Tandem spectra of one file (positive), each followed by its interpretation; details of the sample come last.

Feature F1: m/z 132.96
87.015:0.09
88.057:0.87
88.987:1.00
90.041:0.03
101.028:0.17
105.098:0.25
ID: Reads as inorganic or metal-containing ion. A better scan would help confirm this. Estimated probability 0.78. Elutes at 587 s.

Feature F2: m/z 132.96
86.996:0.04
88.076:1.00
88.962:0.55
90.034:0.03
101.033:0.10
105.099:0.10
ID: Reads as inorganic or metal-containing ion. A better scan would help confirm this. Estimated probability 0.78. Elutes at 584 s.

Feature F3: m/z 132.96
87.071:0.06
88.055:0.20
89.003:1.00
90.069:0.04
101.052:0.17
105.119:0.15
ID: Reads as inorganic or metal-containing ion. A better scan would help confirm this. Estimated probability 0.78. Elutes at 580 s.

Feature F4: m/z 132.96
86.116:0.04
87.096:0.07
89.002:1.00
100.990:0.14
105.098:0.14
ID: Reads as inorganic or metal-containing ion. A better scan would help confirm this. Estimated probability 0.78. Elutes at 579 s.

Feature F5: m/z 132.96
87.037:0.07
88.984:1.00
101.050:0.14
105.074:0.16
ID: Reads as inorganic or metal-containing ion. A better scan would help confirm this. Estimated probability 0.78. Elutes at 580 s.

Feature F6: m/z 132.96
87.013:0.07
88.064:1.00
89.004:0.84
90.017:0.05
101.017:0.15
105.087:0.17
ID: Reads as inorganic or metal-containing ion. A better scan would help confirm this. Estimated probability 0.78. Elutes at 586 s.

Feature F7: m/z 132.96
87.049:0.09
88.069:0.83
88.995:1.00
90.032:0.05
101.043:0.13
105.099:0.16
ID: Reads as inorganic or metal-containing ion. A better scan would help confirm this. Estimated probability 0.78. Elutes at 581 s.

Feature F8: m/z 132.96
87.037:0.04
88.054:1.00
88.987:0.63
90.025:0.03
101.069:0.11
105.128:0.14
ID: Reads as inorganic or metal-containing ion. A better scan would help confirm this. Estimated probability 0.78. Elutes at 585 s.

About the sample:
MS platform: LTQ Orbitrap Velos (Thermo Scientific)
Run type: pooled QC
Project: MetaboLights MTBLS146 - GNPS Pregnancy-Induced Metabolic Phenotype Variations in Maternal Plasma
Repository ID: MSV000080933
